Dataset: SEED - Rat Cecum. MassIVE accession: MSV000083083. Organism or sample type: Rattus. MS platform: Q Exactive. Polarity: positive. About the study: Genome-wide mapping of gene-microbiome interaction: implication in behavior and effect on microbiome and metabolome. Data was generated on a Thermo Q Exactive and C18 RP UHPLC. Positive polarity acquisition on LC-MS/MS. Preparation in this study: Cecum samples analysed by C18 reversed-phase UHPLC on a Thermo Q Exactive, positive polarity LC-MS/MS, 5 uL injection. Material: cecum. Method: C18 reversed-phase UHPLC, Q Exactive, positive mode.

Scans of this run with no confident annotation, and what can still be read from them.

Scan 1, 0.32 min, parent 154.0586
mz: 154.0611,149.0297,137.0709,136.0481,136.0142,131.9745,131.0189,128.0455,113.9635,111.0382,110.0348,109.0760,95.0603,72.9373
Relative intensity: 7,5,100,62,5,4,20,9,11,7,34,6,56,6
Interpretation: C6H8N3O2+; most likely C6H7N3O2 as [M+H]+. No structure assigned.

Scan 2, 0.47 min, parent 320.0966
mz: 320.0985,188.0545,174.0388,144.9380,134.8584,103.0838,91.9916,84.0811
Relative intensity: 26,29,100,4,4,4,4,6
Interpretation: Tentatively 2-O-Methylguanosine, COC1C(O)C(CO)OC1n1cnc2c(=O)[nH]c(N)nc21 or a related isomer (C11H15N5O5, [M+Na]+). Estimated probability 0.59.
Ranked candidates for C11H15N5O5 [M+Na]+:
  2-O-Methylguanosine, COC1C(O)C(CO)OC1n1cnc2c(=O)[nH]c(N)nc21 0.24
  CC1(O)C(O)C(CO)OC1n1cnc2c(=O)[nH]c(N)nc21 0.11
  3'-O-Methylguanosine, COC1C(CO)OC(n2cnc3c(=O)nc(N)[nH]c32)C1O 0.08
  other 0.57

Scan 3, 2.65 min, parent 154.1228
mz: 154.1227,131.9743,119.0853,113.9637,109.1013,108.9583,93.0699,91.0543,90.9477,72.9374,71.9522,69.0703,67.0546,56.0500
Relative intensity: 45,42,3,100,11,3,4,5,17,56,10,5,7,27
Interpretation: Composition C9H16NO+; not identified further. Much of the strong signal is not assigned to this ion.

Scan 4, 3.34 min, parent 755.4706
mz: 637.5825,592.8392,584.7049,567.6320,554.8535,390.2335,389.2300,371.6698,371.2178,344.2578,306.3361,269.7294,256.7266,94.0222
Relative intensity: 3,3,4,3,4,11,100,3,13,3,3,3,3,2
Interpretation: Tentatively Arbaprostil, CCCCCC(C)(O)C=CC1C(O)CC(=O)C1CC=CCCCC(=O)O (C21H34O5, [2M+Na]+). This ion alone may not settle the call. Estimated probability 0.60.

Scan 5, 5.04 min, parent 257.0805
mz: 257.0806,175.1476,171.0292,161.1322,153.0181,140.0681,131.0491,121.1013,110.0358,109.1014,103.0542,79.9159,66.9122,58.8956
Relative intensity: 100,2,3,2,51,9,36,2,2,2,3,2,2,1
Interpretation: C15H13O4+; most likely C15H12O4 as [M+H]+. No structure assigned. Estimated probability 0.96.
Ranked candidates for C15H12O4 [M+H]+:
  O=C1CC(=C2C=CCC=C2)Oc2cc(O)cc(O)c21 (in silico) 0.12
  O=C1C=C(O)CC(=O)C1=C(O)C=Cc1ccccc1 (in silico) 0.08
  other 0.80

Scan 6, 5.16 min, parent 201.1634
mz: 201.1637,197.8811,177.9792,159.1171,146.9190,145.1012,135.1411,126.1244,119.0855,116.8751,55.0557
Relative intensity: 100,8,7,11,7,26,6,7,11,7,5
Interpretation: Tentative composition C15H21+. Estimated probability 0.85.

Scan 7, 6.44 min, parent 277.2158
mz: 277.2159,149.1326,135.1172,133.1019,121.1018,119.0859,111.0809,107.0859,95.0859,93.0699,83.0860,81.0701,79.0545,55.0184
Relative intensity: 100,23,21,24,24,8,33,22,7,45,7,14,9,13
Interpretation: Composition C18H29O2+; not identified further. This scan alone may not settle the call. Estimated probability 0.96.

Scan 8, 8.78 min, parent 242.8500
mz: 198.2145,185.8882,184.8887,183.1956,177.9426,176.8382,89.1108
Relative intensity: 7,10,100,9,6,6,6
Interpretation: Likely inorganic or metal-containing ion. Estimated probability 0.65.

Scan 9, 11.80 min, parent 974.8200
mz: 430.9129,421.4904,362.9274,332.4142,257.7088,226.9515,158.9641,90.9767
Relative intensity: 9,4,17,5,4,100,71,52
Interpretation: Likely salt cluster ion: C14H10O24F6Na13+. Estimated probability 0.88.
